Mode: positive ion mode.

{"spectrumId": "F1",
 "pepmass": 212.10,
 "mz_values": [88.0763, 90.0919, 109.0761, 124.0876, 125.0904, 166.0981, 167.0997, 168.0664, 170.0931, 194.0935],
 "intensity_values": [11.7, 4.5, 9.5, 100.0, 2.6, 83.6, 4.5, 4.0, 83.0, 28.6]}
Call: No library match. No confident formula. Small ions: 88.0763 C4H10NO+. It comes off at 7.5 min.

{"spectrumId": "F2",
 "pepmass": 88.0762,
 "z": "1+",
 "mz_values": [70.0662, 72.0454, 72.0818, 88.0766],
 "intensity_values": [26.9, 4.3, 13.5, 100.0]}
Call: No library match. No confident formula. Small ions: 72.0818 C4H10N+, 72.0454 C3H6NO+, 70.0662 C4H8N+. Possible markers: 70.0662 (proline immonium). It comes off at 7.5 min.

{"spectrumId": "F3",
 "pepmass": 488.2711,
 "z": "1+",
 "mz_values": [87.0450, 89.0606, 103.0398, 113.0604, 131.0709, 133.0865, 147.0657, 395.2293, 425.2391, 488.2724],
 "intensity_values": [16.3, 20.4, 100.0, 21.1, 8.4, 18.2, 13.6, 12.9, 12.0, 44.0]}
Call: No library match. No confident formula. Small ions: 133.0865 C6H13O3+, 131.0709 C6H11O3+, 113.0604 C6H9O2+, 103.0398 C4H7O3+, 89.0606 C4H9O2+, 87.0450 C4H7O2+. Possible markers: 133.0865 (polyethylene glycol unit), 89.0606 (polyethylene glycol unit). It comes off at 7.6 min.

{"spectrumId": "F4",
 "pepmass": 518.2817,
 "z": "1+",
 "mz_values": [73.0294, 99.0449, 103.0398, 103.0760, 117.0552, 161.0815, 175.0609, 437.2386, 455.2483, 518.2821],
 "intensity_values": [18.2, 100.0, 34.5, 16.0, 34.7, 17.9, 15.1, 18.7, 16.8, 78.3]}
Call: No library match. No confident formula. Small ions: 117.0552 C5H9O3+, 103.0760 C5H11O2+, 103.0398 C4H7O3+, 99.0449 C5H7O2+, 73.0294 C3H5O2+. It comes off at 7.6 min.

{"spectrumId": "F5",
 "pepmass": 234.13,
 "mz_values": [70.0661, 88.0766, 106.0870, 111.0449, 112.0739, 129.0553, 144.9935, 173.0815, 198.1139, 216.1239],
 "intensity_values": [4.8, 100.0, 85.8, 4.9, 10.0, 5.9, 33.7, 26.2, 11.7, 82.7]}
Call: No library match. No confident formula. Small ions: 106.0870 C4H12NO2+. It comes off at 7.7 min.

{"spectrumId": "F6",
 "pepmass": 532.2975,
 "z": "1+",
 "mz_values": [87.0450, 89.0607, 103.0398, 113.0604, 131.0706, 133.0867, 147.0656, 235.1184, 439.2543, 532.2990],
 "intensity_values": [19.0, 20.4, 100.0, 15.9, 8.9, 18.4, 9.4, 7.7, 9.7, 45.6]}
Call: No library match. No confident formula. Small ions: 133.0867 C6H13O3+, 113.0604 C6H9O2+, 103.0398 C4H7O3+, 89.0607 C4H9O2+, 87.0450 C4H7O2+. Possible markers: 133.0867 (polyethylene glycol unit), 89.0607 (polyethylene glycol unit). It comes off at 7.8 min.

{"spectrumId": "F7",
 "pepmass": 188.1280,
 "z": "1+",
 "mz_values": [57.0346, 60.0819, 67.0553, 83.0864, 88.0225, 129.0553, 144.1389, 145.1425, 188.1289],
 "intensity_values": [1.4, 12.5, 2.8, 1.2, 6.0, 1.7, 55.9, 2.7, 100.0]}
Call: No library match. No confident formula. Small ions: 67.0553 C5H7+, 60.0819 C3H10N+. It comes off at 7.9 min.

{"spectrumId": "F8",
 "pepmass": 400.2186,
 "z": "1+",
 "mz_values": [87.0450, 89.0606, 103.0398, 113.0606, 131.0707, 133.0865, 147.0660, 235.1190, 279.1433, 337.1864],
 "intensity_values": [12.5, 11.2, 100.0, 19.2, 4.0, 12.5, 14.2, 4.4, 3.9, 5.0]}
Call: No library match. No confident formula. Small ions: 133.0865 C6H13O3+, 113.0606 C6H9O2+, 103.0398 C4H7O3+, 89.0606 C4H9O2+, 87.0450 C4H7O2+. It comes off at 8.0 min.

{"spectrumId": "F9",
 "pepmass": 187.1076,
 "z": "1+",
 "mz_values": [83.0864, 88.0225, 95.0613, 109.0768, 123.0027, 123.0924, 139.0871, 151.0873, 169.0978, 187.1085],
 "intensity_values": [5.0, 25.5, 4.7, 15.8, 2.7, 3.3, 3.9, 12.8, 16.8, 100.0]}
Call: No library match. No confident formula. Small ions: 123.0924 C7H11N2+, 109.0768 C6H9N2+, 95.0613 C5H7N2+, 83.0864 C6H11+. It comes off at 8.3 min.

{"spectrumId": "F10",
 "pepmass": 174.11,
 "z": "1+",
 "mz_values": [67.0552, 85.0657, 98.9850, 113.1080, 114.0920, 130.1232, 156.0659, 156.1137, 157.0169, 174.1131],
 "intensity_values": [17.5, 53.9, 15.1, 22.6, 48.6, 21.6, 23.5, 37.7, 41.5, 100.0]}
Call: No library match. No confident formula. It comes off at 8.4 min.

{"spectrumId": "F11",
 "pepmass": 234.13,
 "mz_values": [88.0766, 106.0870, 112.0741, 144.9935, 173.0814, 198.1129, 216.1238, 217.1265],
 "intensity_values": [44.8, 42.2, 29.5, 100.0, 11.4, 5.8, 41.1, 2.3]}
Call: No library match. No confident formula. Small ions: 106.0870 C4H12NO2+. It comes off at 8.5 min.

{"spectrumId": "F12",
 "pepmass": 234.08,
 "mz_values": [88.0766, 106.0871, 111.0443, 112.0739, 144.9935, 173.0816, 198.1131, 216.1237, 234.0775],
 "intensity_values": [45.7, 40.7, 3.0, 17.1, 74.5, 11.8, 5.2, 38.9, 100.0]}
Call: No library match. No confident formula. Small ions: 106.0871 C4H12NO2+, 88.0766 C4H10NO+. It comes off at 8.6 min.

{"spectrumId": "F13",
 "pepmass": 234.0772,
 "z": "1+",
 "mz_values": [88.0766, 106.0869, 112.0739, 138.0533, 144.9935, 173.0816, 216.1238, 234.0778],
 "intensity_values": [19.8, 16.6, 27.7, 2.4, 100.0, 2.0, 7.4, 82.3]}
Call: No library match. No confident formula. It comes off at 8.8 min.

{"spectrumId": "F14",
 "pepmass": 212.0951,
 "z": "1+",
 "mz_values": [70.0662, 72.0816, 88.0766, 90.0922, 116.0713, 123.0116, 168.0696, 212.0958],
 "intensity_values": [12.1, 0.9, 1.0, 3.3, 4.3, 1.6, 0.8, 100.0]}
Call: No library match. No confident formula. Small ions: 90.0922 C4H12NO+, 88.0766 C4H10NO+, 72.0816 C4H10N+, 70.0662 C4H8N+. Possible markers: 70.0662 (proline immonium). It comes off at 9.4 min.

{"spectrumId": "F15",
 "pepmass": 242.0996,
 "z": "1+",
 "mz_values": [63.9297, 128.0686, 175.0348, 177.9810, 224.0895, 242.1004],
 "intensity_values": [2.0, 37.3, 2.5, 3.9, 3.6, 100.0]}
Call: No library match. No confident formula. It comes off at 9.4 min.

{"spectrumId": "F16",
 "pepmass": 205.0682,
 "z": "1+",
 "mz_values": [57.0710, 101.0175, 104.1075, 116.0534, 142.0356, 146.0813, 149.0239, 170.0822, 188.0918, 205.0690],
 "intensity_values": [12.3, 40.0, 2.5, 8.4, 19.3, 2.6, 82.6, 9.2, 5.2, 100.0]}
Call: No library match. No confident formula. It comes off at 9.4 min.

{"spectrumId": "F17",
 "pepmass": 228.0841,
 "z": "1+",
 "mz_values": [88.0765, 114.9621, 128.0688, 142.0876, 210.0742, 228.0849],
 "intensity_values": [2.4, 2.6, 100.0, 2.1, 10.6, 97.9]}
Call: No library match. No confident formula. It comes off at 9.7 min.

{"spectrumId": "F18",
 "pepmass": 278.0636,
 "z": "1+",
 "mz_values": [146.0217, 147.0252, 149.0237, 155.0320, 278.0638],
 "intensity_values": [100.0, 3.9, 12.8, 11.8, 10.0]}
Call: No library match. No confident formula. It comes off at 9.8 min.

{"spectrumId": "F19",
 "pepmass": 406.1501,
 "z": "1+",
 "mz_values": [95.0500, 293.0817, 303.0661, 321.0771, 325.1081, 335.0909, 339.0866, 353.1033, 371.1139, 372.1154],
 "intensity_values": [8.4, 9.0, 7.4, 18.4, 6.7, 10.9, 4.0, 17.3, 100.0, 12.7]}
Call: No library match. No confident formula. Small ions: 95.0500 C6H7O+. It comes off at 10.2 min.

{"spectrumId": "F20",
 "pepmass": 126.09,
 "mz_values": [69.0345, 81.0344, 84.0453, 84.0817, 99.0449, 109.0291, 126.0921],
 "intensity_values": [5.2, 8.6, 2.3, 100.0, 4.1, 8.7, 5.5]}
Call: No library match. No confident formula. Small ions: 84.0817 C5H10N+. Possible markers: 84.0817 (lysine or pipecolate immonium). It comes off at 10.2 min.

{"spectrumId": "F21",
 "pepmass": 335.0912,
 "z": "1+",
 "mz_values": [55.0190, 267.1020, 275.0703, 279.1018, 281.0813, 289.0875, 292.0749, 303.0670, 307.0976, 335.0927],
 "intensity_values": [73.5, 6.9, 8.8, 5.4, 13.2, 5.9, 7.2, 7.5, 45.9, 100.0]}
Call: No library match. No confident formula. Small ions: 55.0190 C3H3O+. It comes off at 10.3 min.

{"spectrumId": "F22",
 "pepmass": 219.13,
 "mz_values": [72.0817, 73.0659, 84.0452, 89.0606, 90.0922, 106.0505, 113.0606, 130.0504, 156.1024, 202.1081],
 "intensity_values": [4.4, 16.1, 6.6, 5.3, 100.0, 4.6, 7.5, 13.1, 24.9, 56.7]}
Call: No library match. No confident formula. Small ions: 90.0922 C4H12NO+, 84.0452 C4H6NO+. It comes off at 10.3 min.

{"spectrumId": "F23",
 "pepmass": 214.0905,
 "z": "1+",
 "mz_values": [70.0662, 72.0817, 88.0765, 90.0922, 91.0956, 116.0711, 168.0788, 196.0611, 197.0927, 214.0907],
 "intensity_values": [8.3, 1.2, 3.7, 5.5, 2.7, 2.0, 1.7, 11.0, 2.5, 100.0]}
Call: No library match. No confident formula. Small ions: 116.0711 C5H10NO2+, 90.0922 C4H12NO+, 88.0765 C4H10NO+, 72.0817 C4H10N+, 70.0662 C4H8N+. Possible markers: 70.0662 (proline immonium). It comes off at 10.4 min.

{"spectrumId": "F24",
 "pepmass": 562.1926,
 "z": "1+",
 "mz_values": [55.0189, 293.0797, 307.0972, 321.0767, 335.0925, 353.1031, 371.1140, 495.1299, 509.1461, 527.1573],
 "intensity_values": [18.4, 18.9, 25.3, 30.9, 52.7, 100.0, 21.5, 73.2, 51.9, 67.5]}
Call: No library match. No confident formula. Small ions: 55.0189 C3H3O+. It comes off at 10.4 min.

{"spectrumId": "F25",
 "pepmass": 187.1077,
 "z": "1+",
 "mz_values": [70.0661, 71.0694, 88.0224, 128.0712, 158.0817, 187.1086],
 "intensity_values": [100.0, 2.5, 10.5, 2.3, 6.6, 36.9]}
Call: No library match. No confident formula. Small ions: 70.0661 C4H8N+. Possible markers: 70.0661 (proline immonium). It comes off at 10.4 min.

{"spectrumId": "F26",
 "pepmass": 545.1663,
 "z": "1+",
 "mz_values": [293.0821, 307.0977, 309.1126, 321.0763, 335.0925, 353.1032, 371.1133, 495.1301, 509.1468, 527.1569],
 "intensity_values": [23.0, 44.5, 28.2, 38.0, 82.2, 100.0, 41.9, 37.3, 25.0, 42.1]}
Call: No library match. No confident formula. It comes off at 10.5 min.

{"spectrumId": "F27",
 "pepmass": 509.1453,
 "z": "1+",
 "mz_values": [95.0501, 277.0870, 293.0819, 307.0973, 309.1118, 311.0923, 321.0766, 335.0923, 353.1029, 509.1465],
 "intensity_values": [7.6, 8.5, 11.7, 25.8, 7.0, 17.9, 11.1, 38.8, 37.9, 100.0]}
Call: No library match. No confident formula. Small ions: 95.0501 C6H7O+. It comes off at 10.5 min.

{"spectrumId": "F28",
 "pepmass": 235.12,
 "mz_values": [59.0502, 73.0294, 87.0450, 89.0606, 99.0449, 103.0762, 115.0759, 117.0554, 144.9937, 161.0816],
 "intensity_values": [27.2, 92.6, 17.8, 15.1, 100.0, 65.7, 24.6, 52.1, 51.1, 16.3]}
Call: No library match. No confident formula. Small ions: 117.0554 C5H9O3+, 115.0759 C6H11O2+, 103.0762 C5H11O2+, 99.0449 C5H7O2+, 89.0606 C4H9O2+, 87.0450 C4H7O2+, 73.0294 C3H5O2+, 59.0502 C3H7O+. Possible markers: 89.0606 (polyethylene glycol unit). It comes off at 10.7 min.

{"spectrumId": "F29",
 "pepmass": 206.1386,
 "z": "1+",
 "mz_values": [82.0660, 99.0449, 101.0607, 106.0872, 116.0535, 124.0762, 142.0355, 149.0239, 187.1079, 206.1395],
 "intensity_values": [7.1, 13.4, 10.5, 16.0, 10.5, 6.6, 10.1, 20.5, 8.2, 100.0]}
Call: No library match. No confident formula. Small ions: 106.0872 C4H12NO2+, 101.0607 C5H9O2+. It comes off at 10.7 min.

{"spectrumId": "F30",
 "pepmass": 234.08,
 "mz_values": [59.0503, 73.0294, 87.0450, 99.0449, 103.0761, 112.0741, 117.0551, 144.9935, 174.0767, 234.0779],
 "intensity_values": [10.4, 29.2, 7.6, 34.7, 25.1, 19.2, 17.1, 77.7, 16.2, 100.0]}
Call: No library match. No confident formula. Small ions: 117.0551 C5H9O3+, 103.0761 C5H11O2+, 99.0449 C5H7O2+, 87.0450 C4H7O2+, 73.0294 C3H5O2+, 59.0503 C3H7O+. It comes off at 10.8 min.

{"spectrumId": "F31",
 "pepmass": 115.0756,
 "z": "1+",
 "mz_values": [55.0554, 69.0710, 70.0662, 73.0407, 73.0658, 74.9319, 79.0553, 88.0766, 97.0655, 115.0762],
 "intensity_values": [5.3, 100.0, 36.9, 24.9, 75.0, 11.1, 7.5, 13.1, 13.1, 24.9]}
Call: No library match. No confident formula. Small ions: 97.0655 C6H9O+, 73.0658 C4H9O+, 73.0407 C2H5N2O+, 70.0662 C4H8N+, 69.0710 C5H9+. Possible markers: 70.0662 (proline immonium). It comes off at 10.8 min.

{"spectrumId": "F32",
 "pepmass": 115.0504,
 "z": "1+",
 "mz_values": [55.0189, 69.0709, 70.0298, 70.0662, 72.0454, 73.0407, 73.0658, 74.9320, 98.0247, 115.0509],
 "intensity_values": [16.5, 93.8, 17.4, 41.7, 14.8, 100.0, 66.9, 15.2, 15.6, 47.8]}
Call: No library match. No confident formula. Small ions: 98.0247 C4H4NO2+, 73.0407 C2H5N2O+, 72.0454 C3H6NO+, 70.0298 C3H4NO+, 55.0189 C3H3O+. It comes off at 10.9 min.

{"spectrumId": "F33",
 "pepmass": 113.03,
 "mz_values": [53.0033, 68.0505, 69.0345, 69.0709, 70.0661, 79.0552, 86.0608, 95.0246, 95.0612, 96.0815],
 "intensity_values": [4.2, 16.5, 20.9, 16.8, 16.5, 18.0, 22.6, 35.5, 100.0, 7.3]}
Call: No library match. No confident formula. Small ions: 68.0505 C4H6N+. It comes off at 11.2 min.

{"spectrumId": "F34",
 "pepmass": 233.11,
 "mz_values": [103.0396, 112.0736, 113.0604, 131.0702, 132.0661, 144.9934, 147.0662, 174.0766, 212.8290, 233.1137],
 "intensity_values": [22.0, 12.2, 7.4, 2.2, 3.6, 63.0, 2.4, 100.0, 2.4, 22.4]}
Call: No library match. No confident formula. It comes off at 11.3 min.

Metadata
Organism: Caulobacter_sp
Mass spectrometer: Q Exactive
Preparation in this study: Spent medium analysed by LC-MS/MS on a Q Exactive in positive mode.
Method: Q Exactive, positive mode, LC-MS/MS
Material: spent medium
Treatment: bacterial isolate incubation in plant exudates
Strain: URHA0033
Title: Avena isolates exudates uptake
Keywords: Avena, isolates, exudates, uptake
